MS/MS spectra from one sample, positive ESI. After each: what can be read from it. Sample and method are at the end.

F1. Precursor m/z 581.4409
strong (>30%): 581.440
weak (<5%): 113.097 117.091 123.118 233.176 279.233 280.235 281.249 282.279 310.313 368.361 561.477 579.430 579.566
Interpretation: Tentative composition C32H62NaO7+. This ion alone may not settle the call. It comes off at 9.2 min.

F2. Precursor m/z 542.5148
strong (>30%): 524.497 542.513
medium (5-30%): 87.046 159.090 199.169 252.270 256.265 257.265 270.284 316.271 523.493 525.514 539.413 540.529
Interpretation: The ion is C33H68NO4+. It comes off at 9.1 min.

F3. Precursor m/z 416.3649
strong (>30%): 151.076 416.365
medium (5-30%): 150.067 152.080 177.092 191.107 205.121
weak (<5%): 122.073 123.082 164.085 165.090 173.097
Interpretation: Ranked ion formulas (unconfirmed): C24H51NO2P+ (score 0.08, explains 65%). It comes off at 9.4 min.

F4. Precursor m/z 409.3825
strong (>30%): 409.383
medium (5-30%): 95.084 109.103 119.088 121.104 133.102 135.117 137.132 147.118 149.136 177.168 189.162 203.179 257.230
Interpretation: Tentative composition C30H49+. It comes off at 9.2 min.

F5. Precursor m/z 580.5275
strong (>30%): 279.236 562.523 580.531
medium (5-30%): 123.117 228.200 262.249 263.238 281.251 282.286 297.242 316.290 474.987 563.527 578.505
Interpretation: The ion is C36H70NO4+. A better scan would help confirm this. It comes off at 9.3 min.

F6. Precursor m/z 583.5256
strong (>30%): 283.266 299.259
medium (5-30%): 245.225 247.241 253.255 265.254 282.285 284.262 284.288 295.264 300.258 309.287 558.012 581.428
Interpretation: Likely formula C36H70O5 ([M+H]+, ion C36H71O5+). Class: Fatty Acyls. A better scan would help confirm this. (p = 0.91). It comes off at 9.5 min.
Peaks:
245.225 C18H29+
247.241 C18H31+
295.264 C19H35O2+
299.259 C18H35O3+
Candidates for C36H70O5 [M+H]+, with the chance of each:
12-(12-hydroxyoctadecanoyloxy)octadecanoic acid, CCCCCCC(O)CCCCCCCCCCC(=O)OC(CCCCCC)CCCCCCCCCCC(=O)O, p=0.11
12-(7-hydroxyoctadecanoyloxy)octadecanoic acid, CCCCCCCCCCCC(O)CCCCCC(=O)OC(CCCCCC)CCCCCCCCCCC(=O)O, p=0.05
none of these, p=0.84

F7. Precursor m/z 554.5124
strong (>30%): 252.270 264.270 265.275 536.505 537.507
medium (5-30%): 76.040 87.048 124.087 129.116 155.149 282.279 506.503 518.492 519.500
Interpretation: The ion is C34H68NO4+. Class: Organooxygen compounds. (p = 1.00). It comes off at 9.5 min.
Peaks:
76.040 C2H6NO2+
252.270 C17H34N+
282.279 C18H36NO+
518.492 C34H64NO2+ loss of 2 H2O
536.505 C34H66NO3+ loss of H2O

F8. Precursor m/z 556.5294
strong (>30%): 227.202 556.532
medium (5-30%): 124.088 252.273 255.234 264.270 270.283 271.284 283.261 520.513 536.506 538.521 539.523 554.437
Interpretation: The ion is C34H70NO4+. A better scan would help confirm this. It comes off at 9.3 min.

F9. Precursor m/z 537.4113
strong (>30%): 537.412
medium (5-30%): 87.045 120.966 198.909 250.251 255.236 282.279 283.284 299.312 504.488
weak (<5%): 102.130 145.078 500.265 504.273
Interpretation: Tentative composition C30H58NaO6+. This ion alone may not settle the call. It comes off at 9.3 min.

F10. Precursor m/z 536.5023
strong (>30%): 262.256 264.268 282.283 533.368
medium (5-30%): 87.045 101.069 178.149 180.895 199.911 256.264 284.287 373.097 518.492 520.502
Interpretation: Tentative composition C34H66NO3+. Some main peaks are unassigned, so the spectrum may be mixed. It comes off at 9.5 min.

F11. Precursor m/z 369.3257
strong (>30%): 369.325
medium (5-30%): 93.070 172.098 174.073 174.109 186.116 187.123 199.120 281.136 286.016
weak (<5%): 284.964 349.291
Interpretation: Tentative composition C25H41N2+. It comes off at 9.5 min.

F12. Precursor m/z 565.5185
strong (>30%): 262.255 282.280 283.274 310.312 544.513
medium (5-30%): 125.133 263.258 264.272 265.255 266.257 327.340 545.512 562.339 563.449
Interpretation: The ion is C36H69O4+. A better scan would help confirm this. Some main peaks are unassigned, so the spectrum may be mixed. It comes off at 9.6 min.

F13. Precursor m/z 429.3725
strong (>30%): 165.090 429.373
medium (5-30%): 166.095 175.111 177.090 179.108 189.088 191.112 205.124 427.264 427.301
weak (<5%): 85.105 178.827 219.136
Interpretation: Tentative composition C29H49O2+. (p = 0.84). It comes off at 9.1 min.
Peaks:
165.090 C10H13O2+
175.111 C12H15O+
177.090 C11H13O2+
429.373 C29H49O2+ (precursor)

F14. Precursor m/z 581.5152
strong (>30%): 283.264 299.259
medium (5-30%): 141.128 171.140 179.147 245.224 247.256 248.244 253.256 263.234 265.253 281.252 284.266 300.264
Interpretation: Tentative composition C36H69O5+. It comes off at 9.5 min.
Peaks:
265.253 C18H33O+
283.264 C18H35O2+
299.259 C18H35O3+

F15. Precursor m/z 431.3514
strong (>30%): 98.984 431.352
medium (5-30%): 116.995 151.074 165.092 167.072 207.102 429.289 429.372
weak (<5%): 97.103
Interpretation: Tentative composition C28H47O3+. A better scan would help confirm this. Some main peaks are unassigned, so the spectrum may be mixed. It comes off at 9.2 min.

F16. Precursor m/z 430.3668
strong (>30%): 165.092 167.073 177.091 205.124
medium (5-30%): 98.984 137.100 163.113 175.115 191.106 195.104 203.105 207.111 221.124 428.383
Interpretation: Tentative composition C28H48NO2+. It comes off at 9.3 min.

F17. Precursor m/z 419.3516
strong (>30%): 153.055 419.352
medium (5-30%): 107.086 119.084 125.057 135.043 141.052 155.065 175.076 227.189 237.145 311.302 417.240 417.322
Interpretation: Likely formula C27H46O3 ([M+H]+, ion C27H47O3+). Class: Prenol lipids. (p = 0.79). It comes off at 9.0 min.
Peaks:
107.086 C8H11+
135.043 C8H7O2+
153.055 C8H9O3+
175.076 C11H11O2+
419.352 C27H47O3+ (precursor)
Candidates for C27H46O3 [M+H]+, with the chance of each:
7alpha,25-dihydroxycholesterol, CC(CCCC(C)(C)O)C1CCC2C3C(O)C=C4CC(O)CCC4(C)C3CCC12C, p=0.05
methyl 4-nonadecoxybenzoate, CCCCCCCCCCCCCCCCCCCOc1ccc(C(=O)OC)cc1, p=0.04
cholest-5-ene-3beta,7alpha,26-triol, CC(CO)CCCC(C)C1CCC2C3C(O)C=C4CC(O)CCC4(C)C3CCC12C, p=0.04
none of these, p=0.87

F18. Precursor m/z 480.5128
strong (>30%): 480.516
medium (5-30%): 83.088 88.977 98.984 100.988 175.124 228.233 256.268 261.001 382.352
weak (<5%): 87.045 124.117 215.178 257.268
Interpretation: Tentative composition C32H66NO+. A better scan would help confirm this. It comes off at 9.4 min.

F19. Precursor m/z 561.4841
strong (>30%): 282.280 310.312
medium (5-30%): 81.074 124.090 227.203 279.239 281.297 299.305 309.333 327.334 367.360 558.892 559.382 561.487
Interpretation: Tentative composition C36H65O4+. A better scan would help confirm this. Some main peaks are unassigned, so the spectrum may be mixed. It comes off at 9.2 min.

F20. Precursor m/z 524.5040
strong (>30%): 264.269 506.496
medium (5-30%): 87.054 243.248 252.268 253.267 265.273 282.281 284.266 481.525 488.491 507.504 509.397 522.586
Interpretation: The ion is C33H66NO3+. A better scan would help confirm this. It comes off at 9.5 min.

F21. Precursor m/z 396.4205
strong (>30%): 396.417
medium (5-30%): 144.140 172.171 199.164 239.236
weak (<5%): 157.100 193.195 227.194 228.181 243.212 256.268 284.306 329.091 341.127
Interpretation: Tentative composition C26H54NO+. A better scan would help confirm this. It comes off at 9.4 min.

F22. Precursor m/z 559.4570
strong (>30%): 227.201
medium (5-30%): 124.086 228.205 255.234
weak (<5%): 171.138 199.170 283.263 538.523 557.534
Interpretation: Likely formula C32H62O7 ([M+H]+, ion C32H63O7+). A better scan would help confirm this. (p = 0.84). It comes off at 9.3 min.
Peaks:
171.138 C10H19O2+
199.170 C12H23O2+
227.201 C14H27O2+
283.263 C18H35O2+
Candidates, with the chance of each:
CCCCCCCCCCCC(=O)OCCOCCOCCOCCOC(=O)CCCCCCCCCCC as [M+H]+, p=0.38
CCCCCCCCCCCC(=O)OCCOCCOCCOCCOCCOCCOCCCCCCCC as [M+H-H2O]+, p=0.10
none of these, p=0.52

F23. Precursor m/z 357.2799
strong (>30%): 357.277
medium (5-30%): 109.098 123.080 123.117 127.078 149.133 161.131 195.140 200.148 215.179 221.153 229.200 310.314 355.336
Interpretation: The ion is C24H37O2+. A better scan would help confirm this. It comes off at 8.9 min.

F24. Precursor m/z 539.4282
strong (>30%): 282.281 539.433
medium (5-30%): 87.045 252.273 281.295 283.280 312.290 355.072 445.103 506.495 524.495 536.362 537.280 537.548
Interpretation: Low-mass fragments fit 87.045 C4H7O2+. It comes off at 9.2 min.

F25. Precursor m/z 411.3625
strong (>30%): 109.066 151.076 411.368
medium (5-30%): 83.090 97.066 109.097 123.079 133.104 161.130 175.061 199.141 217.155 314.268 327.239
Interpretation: Low-mass fragments fit 97.066 C6H9O+. It comes off at 9.4 min.

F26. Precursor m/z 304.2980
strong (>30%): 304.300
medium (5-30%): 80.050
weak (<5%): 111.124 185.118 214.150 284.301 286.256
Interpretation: [M]+ of C21H38N; a weak lead is Cetylpyridinium, CCCCCCCCCCCCCCCC[n+]1ccccc1 or something close to it. A better scan would help confirm this. (p = 0.59). It comes off at 9.1 min.
Peaks:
80.050 C5H6N+
304.300 C21H38N+ (precursor)
Candidates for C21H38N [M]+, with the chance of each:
Cetylpyridinium, CCCCCCCCCCCCCCCC[n+]1ccccc1, p=0.59
Benzododecinium, CCCCCCCCCCCC[N+](C)(C)Cc1ccccc1, p=0.05
none of these, p=0.36

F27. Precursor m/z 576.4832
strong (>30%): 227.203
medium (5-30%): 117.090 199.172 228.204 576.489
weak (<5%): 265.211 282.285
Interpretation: Tentative composition C32H66NO7+. This ion alone may not settle the call. It comes off at 9.2 min.

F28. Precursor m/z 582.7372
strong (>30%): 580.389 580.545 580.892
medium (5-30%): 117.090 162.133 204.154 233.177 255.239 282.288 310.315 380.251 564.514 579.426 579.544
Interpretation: Unassigned. It comes off at 9.1 min.

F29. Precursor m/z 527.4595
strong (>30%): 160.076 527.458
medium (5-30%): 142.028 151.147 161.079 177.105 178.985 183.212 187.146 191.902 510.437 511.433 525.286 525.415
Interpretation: [M+H]+ of C34H58N2O2; a weak lead is N-lignoceroyl-5-hydroxytryptamide, CCCCCCCCCCCCCCCCCCCCCCCC(=O)NCCc1c[nH]c2ccc(O)cc12 or something close to it. Class: Indoles and derivatives. (p = 0.58). It comes off at 9.1 min.
Peaks:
160.076 C10H10NO+
527.458 C34H59N2O2+ (precursor)
Candidates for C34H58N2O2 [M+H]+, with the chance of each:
N-lignoceroyl-5-hydroxytryptamide, CCCCCCCCCCCCCCCCCCCCCCCC(=O)NCCc1c[nH]c2ccc(O)cc12, p=0.43
none of these, p=0.57

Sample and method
Source: Homo sapiens
Instrument: maXis impact HD
Extract: 90% ethanol-water
Method: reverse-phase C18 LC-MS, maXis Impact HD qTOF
Material: stool (fecal swab)
Data set: American Gut Phase 1 - Metabolomics
